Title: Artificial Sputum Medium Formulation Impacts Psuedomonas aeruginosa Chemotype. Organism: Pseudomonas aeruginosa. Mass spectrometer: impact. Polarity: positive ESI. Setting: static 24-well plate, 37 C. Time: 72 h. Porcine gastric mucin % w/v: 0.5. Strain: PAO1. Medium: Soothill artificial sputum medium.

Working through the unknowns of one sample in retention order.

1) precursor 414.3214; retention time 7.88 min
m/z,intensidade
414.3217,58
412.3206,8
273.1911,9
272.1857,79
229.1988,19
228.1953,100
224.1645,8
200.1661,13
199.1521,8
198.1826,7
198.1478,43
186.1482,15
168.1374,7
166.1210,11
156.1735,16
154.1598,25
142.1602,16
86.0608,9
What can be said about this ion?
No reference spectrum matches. Ranked ion formulas (unconfirmed): C23H44NO5+ (66% of fragment height). Assuming C23H44NO5+: fragments: 272.1857 C14H26NO4+, 228.1953 C13H26NO2+, 224.1645 C13H22NO2+, 198.1478 C11H20NO2+, 186.1482 C10H20NO2+, 168.1374 C10H18NO+, 166.1210 C10H16NO+, 156.1735 C10H22N+, 86.0608 C4H8NO+.

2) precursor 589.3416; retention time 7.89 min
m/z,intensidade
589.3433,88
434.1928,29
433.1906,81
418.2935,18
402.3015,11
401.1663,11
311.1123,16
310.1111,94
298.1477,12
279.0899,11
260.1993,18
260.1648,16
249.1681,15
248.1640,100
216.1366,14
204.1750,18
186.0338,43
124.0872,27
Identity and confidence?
C31H49N4O5S+; most likely C31H48N4O5S as [M+H]+. No structure assigned. (p = 0.76).
Peaks: 124.0872 C6H10N3+ | 204.1750 C14H22N+ | 248.1640 C15H22NO2+ | 260.1648 C16H22NO2+ | 260.1993 C17H26NO+ | 298.1477 C15H24NO3S+ | 310.1111 C15H20NO4S+ | 401.1663 C22H27NO4S+• | 418.2935 C25H40NO4+ (C6H9N3OS lost) | 433.1906 C21H29N4O4S+ (C10H20O lost) | 589.3433 C31H49N4O5S+ (precursor)

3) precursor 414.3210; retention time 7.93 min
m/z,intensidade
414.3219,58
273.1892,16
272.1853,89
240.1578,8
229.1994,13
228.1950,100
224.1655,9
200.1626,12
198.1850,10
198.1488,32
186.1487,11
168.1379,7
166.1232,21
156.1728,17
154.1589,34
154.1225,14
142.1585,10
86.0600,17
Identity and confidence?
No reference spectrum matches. Ranked ion formulas (unconfirmed): C23H44NO5+ (80% of fragment height). If right, neutral C23H43NO5, [M+H]+. Assuming C23H44NO5+: peaks explained: 272.1853 C14H26NO4+, 240.1578 C13H22NO3+, 228.1950 C13H26NO2+, 200.1626 C11H22NO2+, 198.1850 C12H24NO+, 198.1488 C11H20NO2+, 186.1487 C10H20NO2+, 168.1379 C10H18NO+, 166.1232 C10H16NO+, 154.1589 C10H20N+, 154.1225 C9H16NO+, 142.1585 C9H20N+, 86.0600 C4H8NO+.

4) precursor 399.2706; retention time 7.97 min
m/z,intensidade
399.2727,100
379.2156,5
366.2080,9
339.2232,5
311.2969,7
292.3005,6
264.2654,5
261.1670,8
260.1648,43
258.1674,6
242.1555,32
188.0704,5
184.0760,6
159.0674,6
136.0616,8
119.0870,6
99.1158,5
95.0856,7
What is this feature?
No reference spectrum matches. No formula scored well. By mass alone: 99.1158 C7H15+, 95.0856 C7H11+.

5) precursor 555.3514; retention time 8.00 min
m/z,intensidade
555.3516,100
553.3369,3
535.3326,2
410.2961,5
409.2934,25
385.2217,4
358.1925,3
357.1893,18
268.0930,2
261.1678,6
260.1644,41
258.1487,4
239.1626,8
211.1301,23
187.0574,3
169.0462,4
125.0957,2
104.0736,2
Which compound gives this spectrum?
Ion formula C28H52NaO9+; adduct and structure open. (p = 0.97).
Peaks: 125.0957 C8H13O+ | 169.0462 C6H10NaO4+ | 187.0574 C6H12NaO5+ | 211.1301 C10H20NaO3+ | 385.2217 C20H33O7+ (C8H19NaO2 lost) | 555.3516 C28H52NaO9+ (precursor)

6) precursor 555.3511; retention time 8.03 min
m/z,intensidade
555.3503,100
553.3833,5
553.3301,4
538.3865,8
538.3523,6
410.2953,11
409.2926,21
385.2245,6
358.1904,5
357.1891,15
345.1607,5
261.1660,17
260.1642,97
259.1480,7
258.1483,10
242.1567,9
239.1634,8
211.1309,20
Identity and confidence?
Ion formula C28H52NaO9+; adduct and structure open.

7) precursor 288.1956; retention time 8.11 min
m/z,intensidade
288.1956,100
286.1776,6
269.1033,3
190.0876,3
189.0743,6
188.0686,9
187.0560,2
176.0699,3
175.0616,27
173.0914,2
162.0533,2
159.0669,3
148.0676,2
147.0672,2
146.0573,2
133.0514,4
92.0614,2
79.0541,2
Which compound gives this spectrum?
Ion formula C18H26NO2+; adduct and structure open. Likely class: Quinolines and derivatives. A better scan would help confirm this. (p = 0.98).
Peaks: 79.0541 C6H7+ | 133.0514 C8H7NO+• | 175.0616 C10H9NO2+• | 176.0699 C10H10NO2+ (C8H16 lost) | 288.1956 C18H26NO2+ (precursor)

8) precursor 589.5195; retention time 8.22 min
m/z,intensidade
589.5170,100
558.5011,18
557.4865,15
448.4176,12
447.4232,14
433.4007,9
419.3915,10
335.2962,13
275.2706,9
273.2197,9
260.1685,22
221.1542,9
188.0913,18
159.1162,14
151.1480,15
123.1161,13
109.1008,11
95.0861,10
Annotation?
Ion formula probably C38H69O4+. A better scan would help confirm this.

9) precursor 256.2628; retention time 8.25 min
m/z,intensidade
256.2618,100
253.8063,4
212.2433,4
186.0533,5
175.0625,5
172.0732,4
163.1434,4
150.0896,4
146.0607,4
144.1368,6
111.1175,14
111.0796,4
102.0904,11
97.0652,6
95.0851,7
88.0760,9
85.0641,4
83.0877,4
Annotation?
C16H34NO+; most likely C16H33NO as [M+H]+. No structure assigned. (p = 0.90).
Chance of each structure for C16H33NO [M+H]+: 0.07 Palmitamide, CCCCCCCCCCCCCCCC(N)=O | 0.03 N,N-dimethyltetradecanamide, CCCCCCCCCCCCCC(=O)N(C)C | 0.90 other
Peaks: 85.0641 C5H9O+ (C11H25N lost) | 88.0760 C4H10NO+ (C12H24 lost) | 95.0851 C7H11+ (C9H23NO lost) | 97.0652 C6H9O+ (C10H25N lost) | 102.0904 C5H12NO+ (C11H22 lost) | 111.0796 C7H11O+ (C9H23N lost) | 111.1175 C8H15+ (C8H19NO lost) | 144.1368 C8H18NO+ (C8H16 lost)

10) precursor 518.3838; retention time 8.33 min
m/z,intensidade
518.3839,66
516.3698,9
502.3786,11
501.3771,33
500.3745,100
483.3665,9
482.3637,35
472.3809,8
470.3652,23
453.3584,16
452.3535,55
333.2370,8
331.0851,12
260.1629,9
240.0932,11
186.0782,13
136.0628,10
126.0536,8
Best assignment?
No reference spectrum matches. No formula scored well. Precursor loses H2O to 500.3745, 2 H2O to 482.3637.

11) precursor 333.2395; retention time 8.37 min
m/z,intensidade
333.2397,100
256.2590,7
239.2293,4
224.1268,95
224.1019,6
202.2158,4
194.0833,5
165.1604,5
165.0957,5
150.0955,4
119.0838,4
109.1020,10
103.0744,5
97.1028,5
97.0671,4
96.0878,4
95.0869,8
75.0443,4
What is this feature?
Ion formula C19H34NaO3+; adduct and structure open. This ion alone may not settle the call.

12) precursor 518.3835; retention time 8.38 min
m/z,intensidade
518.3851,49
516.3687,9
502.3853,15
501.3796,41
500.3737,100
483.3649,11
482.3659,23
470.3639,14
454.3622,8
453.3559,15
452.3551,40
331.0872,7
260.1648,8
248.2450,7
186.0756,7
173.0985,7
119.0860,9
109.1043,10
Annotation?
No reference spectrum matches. No formula scored well. Precursor loses H2O to 500.3737. By mass alone: 119.0860 C9H11+.

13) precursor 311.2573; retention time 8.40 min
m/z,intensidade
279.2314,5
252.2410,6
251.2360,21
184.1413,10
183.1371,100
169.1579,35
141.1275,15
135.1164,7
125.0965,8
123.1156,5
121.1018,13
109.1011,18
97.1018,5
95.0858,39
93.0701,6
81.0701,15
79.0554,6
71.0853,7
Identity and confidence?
C19H35O3+; most likely C19H34O3 as [M+H]+. No structure assigned. (p = 0.75).
Peaks: 71.0853 C5H11+ | 81.0701 C6H9+ | 93.0701 C7H9+ | 95.0858 C7H11+ | 97.1018 C7H13+ | 109.1011 C8H13+ | 121.1018 C9H13+ (C10H22O3 lost) | 123.1156 C9H15+ (C10H20O3 lost) | 125.0965 C8H13O+ (C11H22O2 lost) | 135.1164 C10H15+ (C9H20O3 lost) | 141.1275 C9H17O+ (C10H18O2 lost) | 169.1579 C11H21O+ (C8H14O2 lost) | 183.1371 C11H19O2+ (C8H16O lost) | 251.2360 C17H31O+ (C2H4O2 lost) | 279.2314 C18H31O2+ (CH4O lost)

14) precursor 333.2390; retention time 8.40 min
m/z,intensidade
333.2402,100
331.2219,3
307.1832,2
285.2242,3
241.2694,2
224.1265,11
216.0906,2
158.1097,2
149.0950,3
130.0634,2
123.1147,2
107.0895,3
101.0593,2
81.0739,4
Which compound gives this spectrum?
Ion formula C19H34NaO3+; adduct and structure open. This ion alone may not settle the call.

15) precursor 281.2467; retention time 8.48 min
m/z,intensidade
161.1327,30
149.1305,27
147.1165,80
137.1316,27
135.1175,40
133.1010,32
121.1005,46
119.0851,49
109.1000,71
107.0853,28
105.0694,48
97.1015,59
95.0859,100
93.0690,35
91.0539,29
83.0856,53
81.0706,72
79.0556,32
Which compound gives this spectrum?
A weak lead: FA 18:1;O, C18H34O3, [M+H-H2O]+. (p = 0.55).
Peaks: 81.0706 C6H9+ | 83.0856 C6H11+ (C12H22O2 lost) | 91.0539 C7H7+ (C11H26O2 lost) | 93.0690 C7H9+ (C11H24O2 lost) | 95.0859 C7H11+ (C11H22O2 lost) | 97.1015 C7H13+ (C11H20O2 lost) | 105.0694 C8H9+ (C10H24O2 lost) | 107.0853 C8H11+ (C10H22O2 lost) | 109.1000 C8H13+ (C10H20O2 lost) | 119.0851 C9H11+ (C9H22O2 lost) | 121.1005 C9H13+ (C9H20O2 lost) | 133.1010 C10H13+ (C8H20O2 lost) | 135.1175 C10H15+ (C8H18O2 lost) | 137.1316 C10H17+ (C8H16O2 lost) | 147.1165 C11H15+ (C7H18O2 lost)

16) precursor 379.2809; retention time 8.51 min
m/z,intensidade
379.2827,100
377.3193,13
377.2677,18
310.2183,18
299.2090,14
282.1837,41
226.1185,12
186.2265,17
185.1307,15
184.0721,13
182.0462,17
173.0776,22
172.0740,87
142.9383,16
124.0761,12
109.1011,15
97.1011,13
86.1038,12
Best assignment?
Ion formula C21H40NaO4+; adduct and structure open. This ion alone may not settle the call.

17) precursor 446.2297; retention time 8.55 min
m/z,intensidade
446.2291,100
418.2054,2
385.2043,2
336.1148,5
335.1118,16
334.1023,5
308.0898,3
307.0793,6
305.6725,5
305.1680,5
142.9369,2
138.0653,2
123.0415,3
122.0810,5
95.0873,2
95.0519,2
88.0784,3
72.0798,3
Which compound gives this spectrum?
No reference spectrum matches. No formula scored well. By mass alone: 138.0653 C6H8N3O+, 122.0810 C4H12NO3+, 72.0798 C4H10N+.

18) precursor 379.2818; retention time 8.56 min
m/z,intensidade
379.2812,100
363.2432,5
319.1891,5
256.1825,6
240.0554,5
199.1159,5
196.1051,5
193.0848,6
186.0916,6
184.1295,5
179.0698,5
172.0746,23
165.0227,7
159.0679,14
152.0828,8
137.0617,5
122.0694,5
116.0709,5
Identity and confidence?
Ion formula probably C21H40NaO4+. This ion alone may not settle the call.

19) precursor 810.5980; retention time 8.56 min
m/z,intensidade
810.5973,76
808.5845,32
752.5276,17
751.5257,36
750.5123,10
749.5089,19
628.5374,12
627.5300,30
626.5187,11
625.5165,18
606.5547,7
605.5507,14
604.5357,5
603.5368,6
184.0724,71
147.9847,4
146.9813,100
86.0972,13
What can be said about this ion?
Ion formula C46H85NO8P+; adduct and structure open. Likely class: Glycerophospholipids. A better scan would help confirm this. (p = 0.94).
Peaks: 86.0972 C5H12N+ | 184.0724 C5H15NO4P+ | 603.5368 C39H71O4+ | 605.5507 C39H73O4+ | 606.5547 C35H77NO4P+ | 627.5300 C41H71O4+ (C5H14NO4P lost) | 628.5374 C37H75NO4P+ (C9H10O4 lost) | 751.5257 C43H76O8P+ (C3H9N lost) | 810.5973 C46H85NO8P+ (precursor)

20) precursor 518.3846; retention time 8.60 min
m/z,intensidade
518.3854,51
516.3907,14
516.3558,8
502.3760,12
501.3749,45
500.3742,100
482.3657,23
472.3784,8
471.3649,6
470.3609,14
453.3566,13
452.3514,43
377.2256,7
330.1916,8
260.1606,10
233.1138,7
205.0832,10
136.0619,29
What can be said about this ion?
Ion formula probably C31H52NO5+. A better scan would help confirm this. (p = 0.86).
Peaks: 452.3514 C30H46NO2+ (CH6O3 lost) | 470.3609 C30H48NO3+ (CH4O2 lost) | 472.3784 C30H50NO3+ (CH2O2 lost) | 500.3742 C31H50NO4+ (H2O lost) | 518.3854 C31H52NO5+ (precursor)

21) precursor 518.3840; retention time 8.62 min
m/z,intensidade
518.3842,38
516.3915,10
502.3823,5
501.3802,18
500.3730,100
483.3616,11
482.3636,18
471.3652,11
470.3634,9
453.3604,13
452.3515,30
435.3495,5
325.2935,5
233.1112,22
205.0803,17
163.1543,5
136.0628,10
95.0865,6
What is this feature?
Ion formula C31H52NO5+; adduct and structure open. A better scan would help confirm this. (p = 0.91).
Peaks: 452.3515 C30H46NO2+ (CH6O3 lost) | 453.3604 C30H47NO2+• | 470.3634 C30H48NO3+ (CH4O2 lost) | 482.3636 C31H48NO3+ (2 H2O lost) | 500.3730 C31H50NO4+ (H2O lost) | 501.3802 C31H51NO4+• | 518.3842 C31H52NO5+ (precursor)

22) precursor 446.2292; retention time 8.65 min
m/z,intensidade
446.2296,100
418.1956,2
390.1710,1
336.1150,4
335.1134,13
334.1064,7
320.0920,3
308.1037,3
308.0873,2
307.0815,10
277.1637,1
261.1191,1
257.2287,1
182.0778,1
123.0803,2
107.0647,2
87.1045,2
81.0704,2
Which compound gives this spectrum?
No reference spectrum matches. No formula scored well. By mass alone: 81.0704 C6H9+.

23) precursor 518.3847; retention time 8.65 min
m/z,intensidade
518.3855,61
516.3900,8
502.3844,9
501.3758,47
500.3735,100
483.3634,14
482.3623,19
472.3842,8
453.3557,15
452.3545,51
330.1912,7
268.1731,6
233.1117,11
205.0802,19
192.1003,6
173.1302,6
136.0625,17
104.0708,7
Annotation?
Ion formula C31H52NO5+; adduct and structure open. A better scan would help confirm this.

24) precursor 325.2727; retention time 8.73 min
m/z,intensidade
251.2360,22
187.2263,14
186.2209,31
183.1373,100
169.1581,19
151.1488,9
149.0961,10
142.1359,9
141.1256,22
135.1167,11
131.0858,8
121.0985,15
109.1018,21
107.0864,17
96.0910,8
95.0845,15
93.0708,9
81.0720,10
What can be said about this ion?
Ion formula probably C20H37O3+. (p = 0.63).
Peaks: 95.0845 C7H11+ | 109.1018 C8H13+ | 131.0858 C10H11+ (C10H26O3 lost) | 135.1167 C10H15+ (C10H22O3 lost) | 149.0961 C10H13O+ (C10H24O2 lost) | 151.1488 C11H19+ (C9H18O3 lost) | 169.1581 C11H21O+ (C9H16O2 lost) | 183.1373 C11H19O2+ (C9H18O lost) | 251.2360 C17H31O+ (C3H6O2 lost)

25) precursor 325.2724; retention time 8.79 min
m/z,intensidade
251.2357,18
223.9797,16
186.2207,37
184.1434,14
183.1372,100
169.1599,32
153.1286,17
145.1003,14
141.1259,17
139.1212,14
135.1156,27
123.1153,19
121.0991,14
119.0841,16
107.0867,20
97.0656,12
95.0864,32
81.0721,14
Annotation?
Ion formula probably C20H37O3+. A better scan would help confirm this.
